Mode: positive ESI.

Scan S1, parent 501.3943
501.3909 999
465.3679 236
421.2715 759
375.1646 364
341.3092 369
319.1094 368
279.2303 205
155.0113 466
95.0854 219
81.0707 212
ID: Ion formula probably C32H53O4+. This scan alone may not settle the call. Much of the strong signal is not assigned to this ion. RT = 9.7 min

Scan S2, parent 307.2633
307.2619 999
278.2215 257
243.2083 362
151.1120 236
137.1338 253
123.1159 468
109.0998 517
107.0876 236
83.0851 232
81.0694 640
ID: Ion formula C20H35O2+; adduct and structure open. RT = 9.7 min

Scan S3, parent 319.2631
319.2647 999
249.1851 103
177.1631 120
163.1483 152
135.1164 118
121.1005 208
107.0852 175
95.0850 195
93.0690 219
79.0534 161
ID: Low-mass fragments fit 163.1483 C12H19+, 135.1164 C10H15+, 121.1005 C9H13+, 107.0852 C8H11+, 95.0850 C7H11+. No confident formula. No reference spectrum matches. RT = 9.7 min

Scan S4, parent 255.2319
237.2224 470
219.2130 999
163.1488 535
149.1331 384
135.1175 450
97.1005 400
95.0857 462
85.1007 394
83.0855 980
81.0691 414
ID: Ion formula C16H31O2+; adduct and structure open. Confidence 1.00. RT = 9.7 min.
Peaks: m/z 81.0691 C6H9+; m/z 83.0855 C6H11+; m/z 85.1007 C6H13+; m/z 95.0857 C7H11+; m/z 97.1005 C7H13+

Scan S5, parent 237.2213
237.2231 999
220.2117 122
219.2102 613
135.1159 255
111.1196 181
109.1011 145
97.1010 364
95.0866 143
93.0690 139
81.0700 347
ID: Neutral losses: H2O to 219.2102. Candidate ion formulas, none certain: C16H29O+ 0.96. Assuming C16H29O+: peaks explained: 219.2102 C16H27+, 135.1159 C10H15+, 109.1011 C8H13+, 97.1010 C7H13+, 93.0690 C7H9+, 81.0700 C6H9+. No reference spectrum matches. RT = 9.7 min

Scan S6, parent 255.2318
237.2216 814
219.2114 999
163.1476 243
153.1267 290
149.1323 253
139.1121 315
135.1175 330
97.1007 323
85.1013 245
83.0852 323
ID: Ion formula C16H31O2+; adduct and structure open. Class: Fatty Acyls. Confidence 1.00. RT = 9.8 min.
Peaks: m/z 83.0852 C6H11+; m/z 85.1013 C6H13+; m/z 97.1007 C7H13+; m/z 135.1175 C10H15+; m/z 139.1121 C9H15O+; m/z 153.1267 C10H17O+; m/z 237.2216 C16H29O+ (loss of H2O)

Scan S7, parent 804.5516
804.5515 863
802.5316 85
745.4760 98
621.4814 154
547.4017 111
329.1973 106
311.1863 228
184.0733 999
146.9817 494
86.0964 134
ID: Likely the lipid PC 38:7 (C46H78NO8P, [M+H]+). Confidence 0.89. RT = 9.8 min.
Peaks: m/z 86.0964 C5H12N+; m/z 184.0733 C5H15NO4P+; m/z 311.1863 C20H25NO2+•; m/z 329.1973 C20H27NO3+•; m/z 547.4017 C36H53NO3+•; m/z 621.4814 C34H70O7P+; m/z 745.4760 C43H70O8P+ (loss of C3H9N); m/z 804.5515 C46H79NO8P+ (precursor)

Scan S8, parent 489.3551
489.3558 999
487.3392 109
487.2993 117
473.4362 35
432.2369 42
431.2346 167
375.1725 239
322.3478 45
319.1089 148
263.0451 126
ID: Ion formula probably C30H49O5+. This scan alone may not settle the call. RT = 9.8 min

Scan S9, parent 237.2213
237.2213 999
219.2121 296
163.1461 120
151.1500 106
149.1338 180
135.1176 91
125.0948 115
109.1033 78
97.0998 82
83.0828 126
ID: Ion formula C16H29O+; adduct and structure open. RT = 9.8 min

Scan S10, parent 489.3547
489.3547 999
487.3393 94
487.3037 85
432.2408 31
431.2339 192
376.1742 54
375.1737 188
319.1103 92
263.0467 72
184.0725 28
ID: Ion formula probably C28H50NaO5+. This ion alone may not settle the call. RT = 9.8 min

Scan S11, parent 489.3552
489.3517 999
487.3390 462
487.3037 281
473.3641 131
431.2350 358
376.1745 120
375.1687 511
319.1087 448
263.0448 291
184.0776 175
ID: No confident formula. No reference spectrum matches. RT = 9.8 min

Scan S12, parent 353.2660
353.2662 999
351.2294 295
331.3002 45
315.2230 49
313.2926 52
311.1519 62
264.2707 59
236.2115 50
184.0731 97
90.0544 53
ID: Low-mass fragments fit 90.0544 C3H8NO2+. No confident formula. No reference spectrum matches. RT = 9.8 min

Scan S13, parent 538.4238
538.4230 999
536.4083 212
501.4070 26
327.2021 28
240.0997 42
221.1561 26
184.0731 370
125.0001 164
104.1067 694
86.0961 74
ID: Tentatively the lipid LPC O-20:0 (C28H60NO6P, [M+H]+). Confidence 0.66. RT = 9.9 min.
Peaks: m/z 86.0961 C5H12N+; m/z 104.1067 C5H14NO+; m/z 125.0001 C2H6O4P+; m/z 184.0731 C5H15NO4P+; m/z 240.0997 C8H19NO5P+; m/z 538.4230 C28H61NO6P+ (precursor)

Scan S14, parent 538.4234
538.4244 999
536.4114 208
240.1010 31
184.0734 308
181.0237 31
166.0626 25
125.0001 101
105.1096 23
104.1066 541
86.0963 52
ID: Tentatively the lipid LPC O-20:0 (C28H60NO6P, [M+H]+). Confidence 0.67. RT = 9.9 min.
Peaks: m/z 86.0963 C5H12N+; m/z 104.1066 C5H14NO+; m/z 125.0001 C2H6O4P+; m/z 166.0626 C5H13NO3P+; m/z 184.0734 C5H15NO4P+; m/z 538.4244 C28H61NO6P+ (precursor)

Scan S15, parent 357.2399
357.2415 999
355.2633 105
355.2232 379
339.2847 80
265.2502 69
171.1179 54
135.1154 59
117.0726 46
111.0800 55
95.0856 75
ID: Low-mass fragments fit 111.0800 C7H11O+, 95.0856 C7H11+. No confident formula. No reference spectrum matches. RT = 9.9 min

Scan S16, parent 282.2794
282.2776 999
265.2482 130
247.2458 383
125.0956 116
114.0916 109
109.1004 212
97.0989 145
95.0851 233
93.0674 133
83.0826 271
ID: Ion formula C18H36NO+; adduct and structure open. RT = 9.9 min

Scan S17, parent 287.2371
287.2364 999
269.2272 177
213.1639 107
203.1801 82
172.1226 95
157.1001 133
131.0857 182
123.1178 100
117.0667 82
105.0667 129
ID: Ion formula C20H31O+; adduct and structure open. RT = 9.9 min

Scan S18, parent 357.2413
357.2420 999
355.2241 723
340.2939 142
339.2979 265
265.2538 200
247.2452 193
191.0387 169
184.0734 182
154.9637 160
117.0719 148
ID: No confident formula. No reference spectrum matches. RT = 9.9 min

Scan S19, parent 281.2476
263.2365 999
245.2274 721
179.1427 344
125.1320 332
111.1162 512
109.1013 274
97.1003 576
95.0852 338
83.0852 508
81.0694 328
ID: Ion C18H33O2+, likely [M+H]+ of C18H32O2; structure open. Class: Fatty Acyls. Confidence 0.83. RT = 10.0 min.
Peaks: m/z 81.0694 C6H9+; m/z 83.0852 C6H11+; m/z 95.0852 C7H11+; m/z 97.1003 C7H13+; m/z 109.1013 C8H13+; m/z 111.1162 C8H15+; m/z 125.1320 C9H17+; m/z 179.1427 C12H19O+; m/z 263.2365 C18H31O+ (loss of H2O)

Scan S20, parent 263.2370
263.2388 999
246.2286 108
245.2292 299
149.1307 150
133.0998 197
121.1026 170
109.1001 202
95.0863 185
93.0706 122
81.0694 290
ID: Low-mass fragments fit 81.0694 C6H9+. No confident formula. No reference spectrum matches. RT = 10.0 min

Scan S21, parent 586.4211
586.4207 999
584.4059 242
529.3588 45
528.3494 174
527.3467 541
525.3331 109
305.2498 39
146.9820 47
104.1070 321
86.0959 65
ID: Likely the lipid LPC O-22:1 (C30H62NO6P, [M+Na]+). Confidence 0.75. RT = 10.0 min.
Peaks: m/z 86.0959 C5H12N+; m/z 104.1070 C5H14NO+; m/z 146.9820 C2H5NaO4P+; m/z 527.3467 C27H53NaO6P+ (loss of C3H9N); m/z 586.4207 C30H62NNaO6P+ (precursor)

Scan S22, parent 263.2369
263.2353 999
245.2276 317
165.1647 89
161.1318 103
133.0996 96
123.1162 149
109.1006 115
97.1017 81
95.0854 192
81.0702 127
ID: Ion formula C18H31O+; adduct and structure open. Class: Fatty Acyls. Confidence 1.00. RT = 10.1 min.
Peaks: m/z 81.0702 C6H9+; m/z 95.0854 C7H11+; m/z 97.1017 C7H13+; m/z 109.1006 C8H13+; m/z 123.1162 C9H15+; m/z 161.1318 C12H17+; m/z 263.2353 C18H31O+ (precursor)

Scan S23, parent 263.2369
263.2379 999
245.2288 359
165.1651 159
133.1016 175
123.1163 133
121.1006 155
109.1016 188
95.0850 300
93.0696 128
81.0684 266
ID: Low-mass fragments fit 123.1163 C9H15+, 121.1006 C9H13+, 95.0850 C7H11+, 93.0696 C7H9+. No confident formula. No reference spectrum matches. RT = 10.1 min

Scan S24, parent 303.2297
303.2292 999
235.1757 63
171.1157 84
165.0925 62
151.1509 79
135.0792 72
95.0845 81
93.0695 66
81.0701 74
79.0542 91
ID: Ion formula probably C18H32NaO2+. This scan alone may not settle the call. RT = 10.1 min

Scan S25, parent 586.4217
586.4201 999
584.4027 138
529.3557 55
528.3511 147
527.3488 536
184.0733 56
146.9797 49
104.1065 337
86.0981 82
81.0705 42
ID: Ion formula C30H62NNaO6P+; adduct and structure open. RT = 10.1 min

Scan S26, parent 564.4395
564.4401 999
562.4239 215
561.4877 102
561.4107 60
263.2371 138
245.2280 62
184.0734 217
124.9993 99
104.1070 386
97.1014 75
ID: Likely the lipid LPC O-22:1 (C30H62NO6P, [M+H]+). Confidence 0.85. RT = 10.1 min.
Peaks: m/z 97.1014 C7H13+; m/z 104.1070 C5H14NO+; m/z 124.9993 C2H6O4P+; m/z 184.0734 C5H15NO4P+; m/z 263.2371 C18H31O+; m/z 564.4401 C30H63NO6P+ (precursor)

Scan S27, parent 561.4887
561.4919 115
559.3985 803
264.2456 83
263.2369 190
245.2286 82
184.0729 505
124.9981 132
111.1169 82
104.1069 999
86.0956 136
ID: Low-mass fragments fit 111.1169 C8H15+, 104.1069 C5H14NO+, 86.0956 C5H12N+. Possible markers: 104.1069 (choline). No confident formula. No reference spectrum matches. RT = 10.1 min

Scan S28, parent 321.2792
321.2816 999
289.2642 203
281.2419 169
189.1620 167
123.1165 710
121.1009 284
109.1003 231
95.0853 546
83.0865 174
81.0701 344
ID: Low-mass fragments fit 123.1165 C9H15+, 121.1009 C9H13+, 95.0853 C7H11+, 81.0701 C6H9+. Candidate ion formulas, none certain: C21H37O2+ 0.33. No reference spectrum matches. RT = 10.1 min

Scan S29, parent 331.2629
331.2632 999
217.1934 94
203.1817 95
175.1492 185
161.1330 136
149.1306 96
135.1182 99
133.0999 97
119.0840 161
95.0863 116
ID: Ion formula C22H35O2+; adduct and structure open. RT = 10.1 min

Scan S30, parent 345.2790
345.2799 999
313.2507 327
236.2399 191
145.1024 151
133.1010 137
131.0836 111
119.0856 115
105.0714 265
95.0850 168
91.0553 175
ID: Ion formula probably C23H37O2+. RT = 10.1 min

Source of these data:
Organism: Homo sapiens
Acquired on: maXis 4G
Preparation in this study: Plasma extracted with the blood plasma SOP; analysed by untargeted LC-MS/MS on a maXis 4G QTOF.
Clinical group: healthy
Material: blood plasma
Title: Nobel twin study blood plasma
Tags: blood, serum, twins, NAFLD, Cirrhosis
